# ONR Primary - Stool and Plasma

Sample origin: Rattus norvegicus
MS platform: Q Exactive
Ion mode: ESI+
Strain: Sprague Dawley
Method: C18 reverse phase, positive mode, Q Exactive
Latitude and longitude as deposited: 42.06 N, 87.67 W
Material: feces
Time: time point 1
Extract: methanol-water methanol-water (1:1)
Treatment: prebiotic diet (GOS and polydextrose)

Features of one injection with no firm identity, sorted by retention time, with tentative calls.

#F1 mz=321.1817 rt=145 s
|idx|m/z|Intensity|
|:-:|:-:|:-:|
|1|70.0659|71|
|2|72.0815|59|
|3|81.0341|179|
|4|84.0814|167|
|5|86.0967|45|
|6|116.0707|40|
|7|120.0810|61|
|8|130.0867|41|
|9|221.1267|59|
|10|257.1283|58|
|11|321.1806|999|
Best ion formula, uncertain: C17H25N2O4+. This scan alone may not settle the call. Confidence 0.53.

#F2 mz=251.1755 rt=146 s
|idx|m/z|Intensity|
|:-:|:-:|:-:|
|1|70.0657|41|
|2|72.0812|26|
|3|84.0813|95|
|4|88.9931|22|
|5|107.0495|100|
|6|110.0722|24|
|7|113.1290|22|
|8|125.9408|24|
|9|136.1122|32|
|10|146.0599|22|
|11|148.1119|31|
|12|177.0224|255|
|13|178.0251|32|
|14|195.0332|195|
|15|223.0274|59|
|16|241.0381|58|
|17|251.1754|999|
Best ion formula, uncertain: C14H23N2O2+. This scan alone may not settle the call.

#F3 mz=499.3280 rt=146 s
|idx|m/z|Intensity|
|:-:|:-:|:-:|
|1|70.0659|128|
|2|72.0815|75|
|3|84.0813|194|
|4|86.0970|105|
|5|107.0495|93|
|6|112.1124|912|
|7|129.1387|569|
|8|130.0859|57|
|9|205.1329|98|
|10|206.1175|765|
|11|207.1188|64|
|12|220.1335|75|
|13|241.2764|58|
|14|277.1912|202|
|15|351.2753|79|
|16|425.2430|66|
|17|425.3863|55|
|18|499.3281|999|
Peaks explained: 277.1912 C16H25N2O2+, 206.1175 C12H16NO2+, 129.1387 C7H17N2+, 112.1124 C7H14N+, 84.0813 C5H10N+, 70.0659 C4H8N+. [M+H]+ of C28H42N4O4; a weak lead is O=C(CCc1ccccc1O)NCCCNCCCCNCCCNC(=O)CCc1ccccc1O or something close to it. Confidence 0.51.
Candidates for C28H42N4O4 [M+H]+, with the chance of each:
- O=C(CCc1ccccc1O)NCCCNCCCCNCCCNC(=O)CCc1ccccc1O: 0.17
- NCCCNCCCCN(CCCNC(=O)CCc1ccc(O)cc1)C(=O)CCc1ccc(O)cc1 (in silico): 0.07
- O=C(CCc1ccc(O)cc1)NCCCNCCCCNCCCNC(=O)CCc1ccc(O)cc1: 0.04
- other: 0.72

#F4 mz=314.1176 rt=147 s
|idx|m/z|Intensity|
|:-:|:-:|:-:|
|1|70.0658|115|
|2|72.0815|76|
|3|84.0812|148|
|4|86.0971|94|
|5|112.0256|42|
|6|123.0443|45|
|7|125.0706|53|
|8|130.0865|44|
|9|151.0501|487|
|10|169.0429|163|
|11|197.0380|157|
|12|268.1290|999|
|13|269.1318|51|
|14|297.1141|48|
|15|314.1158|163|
Low-mass fragments fit 86.0971 C5H12N+, 84.0812 C5H10N+, 72.0815 C4H10N+, 70.0658 C4H8N+. Formula: undetermined. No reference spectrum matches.

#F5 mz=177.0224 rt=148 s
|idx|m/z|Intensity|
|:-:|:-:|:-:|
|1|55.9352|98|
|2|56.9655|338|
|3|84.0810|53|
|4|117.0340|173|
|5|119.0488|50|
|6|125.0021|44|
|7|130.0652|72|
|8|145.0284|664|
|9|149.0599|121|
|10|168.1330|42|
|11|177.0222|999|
Likely calcium adduct ion: CaC8H9O2+. Confidence 0.61.

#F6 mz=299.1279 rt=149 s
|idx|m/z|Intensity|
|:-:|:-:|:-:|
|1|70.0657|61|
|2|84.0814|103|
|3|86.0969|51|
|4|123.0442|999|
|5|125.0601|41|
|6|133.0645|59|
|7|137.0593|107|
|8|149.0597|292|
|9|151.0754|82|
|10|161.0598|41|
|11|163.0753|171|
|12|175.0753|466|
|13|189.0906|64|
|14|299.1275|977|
Low-mass fragments fit 123.0442 C7H7O2+, 86.0969 C5H12N+, 84.0814 C5H10N+, 70.0657 C4H8N+. Formula: undetermined. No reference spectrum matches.

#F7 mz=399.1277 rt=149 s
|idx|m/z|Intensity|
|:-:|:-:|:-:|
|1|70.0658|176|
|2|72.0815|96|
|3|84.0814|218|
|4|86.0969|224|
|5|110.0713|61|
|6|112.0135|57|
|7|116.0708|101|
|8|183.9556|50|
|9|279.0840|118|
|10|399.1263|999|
Fragment formulas: 279.0840 C12H16NaO6+, 86.0969 C5H12N+, 84.0814 C5H10N+, 70.0658 C4H8N+. Likely Riboflavin, Cc1cc2nc3c(=O)[nH]c(=O)nc-3n(CC(O)C(O)C(O)CO)c2cc1C (C17H20N4O6, [M+Na]+). Confidence 0.71.
Candidates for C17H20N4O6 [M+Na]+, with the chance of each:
- Riboflavin, Cc1cc2nc3c(=O)[nH]c(=O)nc-3n(CC(O)C(O)C(O)CO)c2cc1C: 0.71
- other: 0.29

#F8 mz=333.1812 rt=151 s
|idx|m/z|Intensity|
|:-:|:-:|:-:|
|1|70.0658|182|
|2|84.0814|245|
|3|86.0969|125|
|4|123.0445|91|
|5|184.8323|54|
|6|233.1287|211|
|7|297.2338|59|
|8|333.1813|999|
Low-mass fragments fit 123.0445 C7H7O2+, 86.0969 C5H12N+, 84.0814 C5H10N+, 70.0658 C4H8N+. Possible markers: 86.0969 (leucine or isoleucine immonium), 84.0814 (lysine or pipecolate immonium), 70.0658 (proline immonium). Ranked ion formulas (unconfirmed): C18H25N2O4+, score 0.34. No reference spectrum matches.

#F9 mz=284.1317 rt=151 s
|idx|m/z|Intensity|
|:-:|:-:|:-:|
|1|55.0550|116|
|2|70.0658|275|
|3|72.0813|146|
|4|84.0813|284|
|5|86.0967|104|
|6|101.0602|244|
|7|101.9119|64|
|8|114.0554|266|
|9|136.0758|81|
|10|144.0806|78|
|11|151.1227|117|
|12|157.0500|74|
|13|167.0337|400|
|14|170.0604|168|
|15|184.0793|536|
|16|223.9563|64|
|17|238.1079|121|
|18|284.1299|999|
Low-mass fragments fit 114.0554 C5H8NO2+, 101.0602 C5H9O2+, 84.0813 C5H10N+, 72.0813 C4H10N+, 70.0658 C4H8N+. Possible markers: 84.0813 (lysine or pipecolate immonium), 70.0658 (proline immonium). Formula: undetermined. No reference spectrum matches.

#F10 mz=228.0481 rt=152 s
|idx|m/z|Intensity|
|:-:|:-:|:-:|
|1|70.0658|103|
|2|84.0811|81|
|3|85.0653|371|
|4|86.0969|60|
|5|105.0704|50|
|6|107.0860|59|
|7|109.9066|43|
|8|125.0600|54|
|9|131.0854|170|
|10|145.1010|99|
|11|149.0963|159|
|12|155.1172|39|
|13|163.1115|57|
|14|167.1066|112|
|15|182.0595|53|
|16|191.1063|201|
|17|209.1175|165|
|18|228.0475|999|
Low-mass fragments fit 70.0658 C4H8N+. Possible markers: 70.0658 (proline immonium). Formula: undetermined. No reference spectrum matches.

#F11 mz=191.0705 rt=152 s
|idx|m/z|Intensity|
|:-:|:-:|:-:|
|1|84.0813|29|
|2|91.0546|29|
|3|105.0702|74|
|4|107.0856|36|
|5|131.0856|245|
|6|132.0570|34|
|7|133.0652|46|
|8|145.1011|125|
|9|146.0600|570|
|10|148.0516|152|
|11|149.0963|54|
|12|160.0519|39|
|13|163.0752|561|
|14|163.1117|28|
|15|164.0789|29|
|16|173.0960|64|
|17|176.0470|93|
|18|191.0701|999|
Losses from the precursor: CO to 163.0752, C3H2O3 to 105.0702. Likely 3,4-Dimethoxycinnamic acid, COc1ccc(C=CC(=O)O)cc1OC (C11H12O4, [M+H-H2O]+). Confidence 0.84.
Candidates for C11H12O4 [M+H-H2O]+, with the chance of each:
- 3,4-Dimethoxycinnamic acid, COc1ccc(C=CC(=O)O)cc1OC: 0.84
- other: 0.16

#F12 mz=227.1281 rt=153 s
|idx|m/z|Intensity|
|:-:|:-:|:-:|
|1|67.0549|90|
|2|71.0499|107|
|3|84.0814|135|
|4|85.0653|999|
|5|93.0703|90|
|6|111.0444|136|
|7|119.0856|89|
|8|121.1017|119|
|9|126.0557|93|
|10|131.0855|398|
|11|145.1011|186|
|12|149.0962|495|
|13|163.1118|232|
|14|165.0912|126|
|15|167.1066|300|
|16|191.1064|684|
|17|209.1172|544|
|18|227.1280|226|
Losses from the precursor: H2O to 209.1172, 2 H2O to 191.1064, C2H4O2 to 167.1066, CH2O2 + H2O to 163.1118. Low-mass fragments fit 149.0962 C10H13O+, 121.1017 C9H13+, 111.0444 C6H7O2+, 85.0653 C5H9O+, 84.0814 C5H10N+. Formula: undetermined. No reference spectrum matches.

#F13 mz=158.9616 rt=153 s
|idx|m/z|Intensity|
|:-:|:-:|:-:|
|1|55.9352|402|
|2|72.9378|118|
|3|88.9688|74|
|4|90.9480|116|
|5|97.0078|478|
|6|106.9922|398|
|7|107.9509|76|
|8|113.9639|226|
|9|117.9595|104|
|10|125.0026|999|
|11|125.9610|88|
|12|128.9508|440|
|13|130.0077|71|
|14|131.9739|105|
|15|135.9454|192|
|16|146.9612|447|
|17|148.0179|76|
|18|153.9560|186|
Likely inorganic or metal-containing ion. Confidence 0.80.

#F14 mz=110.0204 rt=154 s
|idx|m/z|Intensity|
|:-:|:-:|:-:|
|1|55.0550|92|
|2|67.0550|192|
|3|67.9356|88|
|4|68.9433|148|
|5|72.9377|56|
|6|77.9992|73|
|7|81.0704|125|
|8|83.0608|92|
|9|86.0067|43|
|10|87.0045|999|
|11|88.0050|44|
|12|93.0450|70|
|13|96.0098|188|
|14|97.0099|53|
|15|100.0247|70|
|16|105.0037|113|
Likely magnesium adduct ion: MgC2H4N3O+. This scan alone may not settle the call. Confidence 0.89.

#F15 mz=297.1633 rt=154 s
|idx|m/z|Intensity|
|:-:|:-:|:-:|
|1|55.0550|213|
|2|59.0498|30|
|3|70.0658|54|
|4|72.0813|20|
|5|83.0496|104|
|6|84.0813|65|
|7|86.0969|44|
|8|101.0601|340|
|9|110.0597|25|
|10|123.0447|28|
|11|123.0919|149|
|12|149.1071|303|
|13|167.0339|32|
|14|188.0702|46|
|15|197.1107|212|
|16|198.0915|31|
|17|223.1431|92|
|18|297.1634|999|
Low-mass fragments fit 149.1071 C9H13N2+, 123.0919 C7H11N2+, 101.0601 C5H9O2+, 83.0496 C5H7O+, 55.0550 C4H7+. Ranked ion formulas (unconfirmed): C15H25N2O2S+, score 0.29. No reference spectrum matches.
